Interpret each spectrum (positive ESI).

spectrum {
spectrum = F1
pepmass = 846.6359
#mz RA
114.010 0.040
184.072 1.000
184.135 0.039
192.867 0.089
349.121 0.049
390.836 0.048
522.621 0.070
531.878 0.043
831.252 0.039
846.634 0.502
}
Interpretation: Tentative composition C50H89NO7P+. Observed at 375 s.

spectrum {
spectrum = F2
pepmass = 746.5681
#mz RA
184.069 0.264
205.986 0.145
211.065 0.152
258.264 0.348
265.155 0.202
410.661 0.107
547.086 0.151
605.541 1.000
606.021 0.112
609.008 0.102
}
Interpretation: The ion is C41H81NO8P+. Observed at 380 s.

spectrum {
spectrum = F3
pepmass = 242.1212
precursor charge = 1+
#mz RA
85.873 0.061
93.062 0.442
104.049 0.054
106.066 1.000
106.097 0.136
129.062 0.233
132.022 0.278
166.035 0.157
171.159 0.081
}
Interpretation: Low-mass fragments fit 106.097 C3H12N3O+. Observed at 380 s.

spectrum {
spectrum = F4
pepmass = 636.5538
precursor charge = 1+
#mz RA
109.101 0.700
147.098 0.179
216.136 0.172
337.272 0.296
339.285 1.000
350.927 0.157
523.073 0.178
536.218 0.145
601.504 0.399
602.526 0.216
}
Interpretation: Tentative composition C39H74NO5+. Observed at 384 s.

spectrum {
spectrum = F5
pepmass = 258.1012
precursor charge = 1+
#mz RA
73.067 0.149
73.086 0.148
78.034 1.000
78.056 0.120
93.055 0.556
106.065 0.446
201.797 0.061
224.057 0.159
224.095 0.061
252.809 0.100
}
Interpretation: Low-mass fragments fit 106.065 C7H8N+, 93.055 C3H9O3+, 78.056 C2H8NO2+, 78.034 C5H4N+. Observed at 384 s.

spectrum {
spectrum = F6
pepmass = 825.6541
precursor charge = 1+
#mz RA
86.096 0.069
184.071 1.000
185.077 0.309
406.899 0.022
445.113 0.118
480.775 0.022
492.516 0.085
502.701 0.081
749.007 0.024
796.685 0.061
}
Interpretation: Tentative composition C48H91NO7P+. What was isolated is the M+1 isotope of that ion. Observed at 393 s.

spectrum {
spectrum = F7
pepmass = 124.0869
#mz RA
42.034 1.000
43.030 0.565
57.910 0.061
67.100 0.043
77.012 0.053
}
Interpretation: C6H10N3+; most likely C6H9N3 as [M+H]+. No structure assigned. Observed at 395 s.
Assigned peaks: 42.034 C2H4N+ loss of C4H6N2
Possible structures for C6H9N3 [M+H]+ (probability): benzene-1,3,5-triamine, Nc1cc(N)cc(N)c1: 34%; benzene-1,2,4-triamine, Nc1ccc(N)c(N)c1: 7%; 3,3'-Iminobispropanenitrile, N#CCCNCCC#N: 5%; 2-amino-4,6-dimethylpyrimidine, Cc1cc(C)nc(N)n1: 4%; none of these: 50%

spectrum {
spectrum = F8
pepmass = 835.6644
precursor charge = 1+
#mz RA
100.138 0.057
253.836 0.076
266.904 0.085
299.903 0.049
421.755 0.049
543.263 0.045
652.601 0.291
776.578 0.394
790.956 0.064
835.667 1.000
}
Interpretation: The ion is C47H93N2NaO6P+. This scan alone may not settle the call. Observed at 398 s.

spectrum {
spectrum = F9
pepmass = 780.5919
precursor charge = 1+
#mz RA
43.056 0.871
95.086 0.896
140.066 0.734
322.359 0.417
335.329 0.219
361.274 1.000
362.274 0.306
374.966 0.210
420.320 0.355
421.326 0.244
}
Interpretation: Tentative composition C45H83NO7P+. Observed at 400 s.

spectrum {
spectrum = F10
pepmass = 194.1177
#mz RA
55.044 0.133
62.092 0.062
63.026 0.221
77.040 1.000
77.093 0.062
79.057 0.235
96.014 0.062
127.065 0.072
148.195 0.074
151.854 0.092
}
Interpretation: The ion is C11H16NO2+. Some main peaks are unassigned, so the spectrum may be mixed. Observed at 402 s.

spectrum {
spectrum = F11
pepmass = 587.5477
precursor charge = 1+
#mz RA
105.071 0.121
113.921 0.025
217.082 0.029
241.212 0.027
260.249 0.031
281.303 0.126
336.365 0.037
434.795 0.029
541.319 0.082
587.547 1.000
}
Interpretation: Tentative composition C36H72N2NaO2+. Another ion of the same compound would help confirm this. Observed at 403 s.

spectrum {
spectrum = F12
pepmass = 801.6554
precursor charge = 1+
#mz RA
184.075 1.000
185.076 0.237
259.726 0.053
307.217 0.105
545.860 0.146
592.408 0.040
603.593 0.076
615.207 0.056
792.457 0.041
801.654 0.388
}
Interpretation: A weak lead: PC O-38:2, C46H90NO7P, [M+H]+. What was isolated is the M+1 isotope of that ion. Observed at 403 s.

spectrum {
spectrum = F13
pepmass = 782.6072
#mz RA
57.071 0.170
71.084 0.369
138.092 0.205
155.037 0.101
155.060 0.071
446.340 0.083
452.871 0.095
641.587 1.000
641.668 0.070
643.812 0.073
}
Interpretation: C45H85NO7P+; most likely C45H84NO7P as [M+H]+. No structure assigned. Likely class: Glycerophospholipids. Observed at 407 s.
Assigned peaks: 57.071 C4H9+; 138.092 C8H12NO+; 446.340 C24H49NO4P+; 641.587 C43H77O3+

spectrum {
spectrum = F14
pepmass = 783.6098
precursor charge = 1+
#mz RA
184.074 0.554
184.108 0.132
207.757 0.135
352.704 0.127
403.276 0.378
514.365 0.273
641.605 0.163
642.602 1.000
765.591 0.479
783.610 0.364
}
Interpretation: Tentative composition C45H85NO7P+. What was isolated is the M+1 isotope of that ion. Observed at 408 s.

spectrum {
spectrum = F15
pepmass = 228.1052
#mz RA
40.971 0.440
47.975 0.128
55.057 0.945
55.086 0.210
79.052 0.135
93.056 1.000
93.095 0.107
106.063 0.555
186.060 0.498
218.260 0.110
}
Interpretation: Tentative composition C11H18NO2S+. The call may need more than this one scan. Some main peaks are unassigned, so the spectrum may be mixed. Observed at 409 s.

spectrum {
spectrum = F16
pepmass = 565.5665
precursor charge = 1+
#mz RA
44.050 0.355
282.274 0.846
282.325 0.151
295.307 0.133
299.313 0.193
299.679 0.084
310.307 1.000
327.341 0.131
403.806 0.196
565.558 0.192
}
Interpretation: Tentative composition C36H73N2O2+. Some main peaks are unassigned, so the spectrum may be mixed. Observed at 412 s.

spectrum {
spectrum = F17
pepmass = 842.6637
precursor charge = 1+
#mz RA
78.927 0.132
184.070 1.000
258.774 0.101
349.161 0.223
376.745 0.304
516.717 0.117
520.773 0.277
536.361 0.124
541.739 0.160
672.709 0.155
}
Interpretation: Tentative composition C48H93NO8P+. Observed at 415 s.

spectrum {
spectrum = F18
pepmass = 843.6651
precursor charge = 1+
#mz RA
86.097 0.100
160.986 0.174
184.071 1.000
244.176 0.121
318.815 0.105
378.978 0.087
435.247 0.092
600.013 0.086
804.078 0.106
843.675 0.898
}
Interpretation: Tentative composition C48H93NO8P+. What was isolated is the M+1 isotope of that ion. Observed at 417 s.

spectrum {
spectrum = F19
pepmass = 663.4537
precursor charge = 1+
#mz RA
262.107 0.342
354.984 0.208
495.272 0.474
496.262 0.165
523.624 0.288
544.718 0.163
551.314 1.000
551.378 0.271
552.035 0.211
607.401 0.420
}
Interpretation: Tentative composition C42H64O4P+. The call may need more than this one scan. Some main peaks are unassigned, so the spectrum may be mixed. Observed at 418 s.

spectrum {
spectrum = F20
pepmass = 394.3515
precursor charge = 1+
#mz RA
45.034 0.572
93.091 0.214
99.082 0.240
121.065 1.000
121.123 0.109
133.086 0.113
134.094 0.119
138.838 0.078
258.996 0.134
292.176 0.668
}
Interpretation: Low-mass fragments fit 133.086 C6H13O3+, 121.065 C8H9O+, 45.034 C2H5O+. Observed at 420 s.

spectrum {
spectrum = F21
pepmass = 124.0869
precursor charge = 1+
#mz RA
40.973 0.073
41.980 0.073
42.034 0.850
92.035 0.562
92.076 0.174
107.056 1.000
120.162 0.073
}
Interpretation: C6H10N3+; most likely C6H9N3 as [M+H]+. No structure assigned. Some main peaks are unassigned, so the spectrum may be mixed. Observed at 423 s.

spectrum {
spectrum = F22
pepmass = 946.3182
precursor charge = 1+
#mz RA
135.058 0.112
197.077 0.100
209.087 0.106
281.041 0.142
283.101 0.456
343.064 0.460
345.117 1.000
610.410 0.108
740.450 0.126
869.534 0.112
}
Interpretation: Tentative composition C41H56NO24+. Observed at 426 s.
Assigned peaks: 283.101 C10H19O9+; 345.117 C15H21O9+

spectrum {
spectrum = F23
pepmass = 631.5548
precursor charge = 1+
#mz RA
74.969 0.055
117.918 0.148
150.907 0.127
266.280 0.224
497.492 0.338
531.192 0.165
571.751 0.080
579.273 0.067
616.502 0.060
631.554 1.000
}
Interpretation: Tentative composition C38H76KN2O2+. Another ion of the same compound would help confirm this. Observed at 431 s.

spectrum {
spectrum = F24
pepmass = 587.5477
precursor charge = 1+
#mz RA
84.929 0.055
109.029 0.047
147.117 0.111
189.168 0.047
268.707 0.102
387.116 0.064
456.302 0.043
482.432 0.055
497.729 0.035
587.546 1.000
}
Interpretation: Tentative composition C36H72N2NaO2+. Another ion of the same compound would help confirm this. Observed at 435 s.

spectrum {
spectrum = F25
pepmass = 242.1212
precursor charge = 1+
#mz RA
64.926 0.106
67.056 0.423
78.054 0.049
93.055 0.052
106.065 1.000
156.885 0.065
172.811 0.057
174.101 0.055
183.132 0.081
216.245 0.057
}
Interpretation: Low-mass fragments fit 106.065 C7H8N+. Observed at 440 s.

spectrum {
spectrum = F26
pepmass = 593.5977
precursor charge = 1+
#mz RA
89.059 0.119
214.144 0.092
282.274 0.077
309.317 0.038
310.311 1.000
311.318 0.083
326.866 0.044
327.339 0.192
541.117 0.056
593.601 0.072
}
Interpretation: C38H77N2O2+; most likely C38H76N2O2 as [M+H]+. No structure assigned. Likely class: Fatty Acyls. Observed at 446 s.
Assigned peaks: 310.311 C20H40NO+; 593.601 precursor
Possible structures for C38H76N2O2 [M+H]+ (probability): CCCCCCCCCCCCCCCCCC(=O)NCCNC(=O)CCCCCCCCCCCCCCCCC: 44%; CC(C)CCCCCCCCCCCCCCC(=O)NCCNC(=O)CCCCCCCCCCCCCCC(C)C: 9%; none of these: 47%

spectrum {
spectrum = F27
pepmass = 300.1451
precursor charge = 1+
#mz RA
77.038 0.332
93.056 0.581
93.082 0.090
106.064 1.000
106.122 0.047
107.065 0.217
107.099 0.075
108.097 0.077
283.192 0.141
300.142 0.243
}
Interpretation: Low-mass fragments fit 106.064 C7H8N+, 77.038 C6H5+. Observed at 448 s.

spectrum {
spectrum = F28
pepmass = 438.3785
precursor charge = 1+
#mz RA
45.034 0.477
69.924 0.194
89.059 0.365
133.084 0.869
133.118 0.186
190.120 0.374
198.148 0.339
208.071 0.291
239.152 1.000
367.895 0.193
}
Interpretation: Tentative composition C23H52NO6+. Observed at 454 s.

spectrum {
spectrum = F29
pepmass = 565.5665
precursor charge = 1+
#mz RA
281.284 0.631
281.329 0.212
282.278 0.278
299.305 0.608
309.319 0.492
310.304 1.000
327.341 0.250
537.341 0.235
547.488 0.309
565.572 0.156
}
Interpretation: Tentative composition C36H73N2O2+. Some main peaks are unassigned, so the spectrum may be mixed. Observed at 457 s.

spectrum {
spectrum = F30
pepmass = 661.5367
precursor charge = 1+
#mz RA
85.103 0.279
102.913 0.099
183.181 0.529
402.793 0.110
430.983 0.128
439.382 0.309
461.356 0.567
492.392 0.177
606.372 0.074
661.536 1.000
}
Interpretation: Tentative composition C39H74NaO6+. Observed at 459 s.

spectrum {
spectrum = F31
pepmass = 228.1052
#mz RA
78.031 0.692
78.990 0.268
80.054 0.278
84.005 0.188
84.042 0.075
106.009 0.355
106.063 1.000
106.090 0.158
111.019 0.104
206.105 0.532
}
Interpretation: Tentative composition C11H18NO2S+. This scan alone may not settle the call. Some main peaks are unassigned, so the spectrum may be mixed. Observed at 460 s.

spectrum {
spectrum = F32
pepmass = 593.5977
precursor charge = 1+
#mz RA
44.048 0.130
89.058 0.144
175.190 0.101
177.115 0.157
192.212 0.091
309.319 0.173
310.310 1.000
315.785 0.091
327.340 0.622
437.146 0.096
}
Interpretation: C38H77N2O2+; most likely C38H76N2O2 as [M+H]+. No structure assigned. Observed at 466 s.

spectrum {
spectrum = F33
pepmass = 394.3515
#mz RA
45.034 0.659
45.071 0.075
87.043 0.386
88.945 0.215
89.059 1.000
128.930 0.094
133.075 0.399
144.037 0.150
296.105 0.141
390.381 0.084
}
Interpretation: Low-mass fragments fit 133.075 C8H9N2+, 89.059 C4H9O2+, 87.043 C4H7O2+. Often a marker: 89.059 (polyethylene glycol unit); isomers are possible. Observed at 467 s.

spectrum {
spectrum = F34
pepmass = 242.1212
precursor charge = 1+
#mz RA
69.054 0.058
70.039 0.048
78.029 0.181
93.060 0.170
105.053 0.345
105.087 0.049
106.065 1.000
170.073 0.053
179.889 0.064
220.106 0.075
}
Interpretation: C12H20NO2S+; most likely C12H19NO2S as [M+H]+. No structure assigned. This scan alone may not settle the call. Observed at 470 s.
Assigned peaks: 106.065 C7H8N+

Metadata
Organism or sample type: Mus musculus
Preparation in this study: Plasma lipidomics by CSH column LC-QTOF (Agilent 6530B), positive mode, MS/MS of pooled samples.
Study design: Plasma from NOD mice that progressed to type 1 diabetes or stayed non-diabetic was profiled by metabolomics and lipidomics to find biomarkers of beta-cell destruction and disease progression.
Health: diabetic
Method: CSH lipidomics, positive mode, MS/MS, Agilent 6530B QTOF
Material: plasma
Strain: NOD
Title: Metabolomics Workbench ST000075 - GNPS - Combined Metabolomics and Lipidomics of Type 1 Diabetes (QTOF)
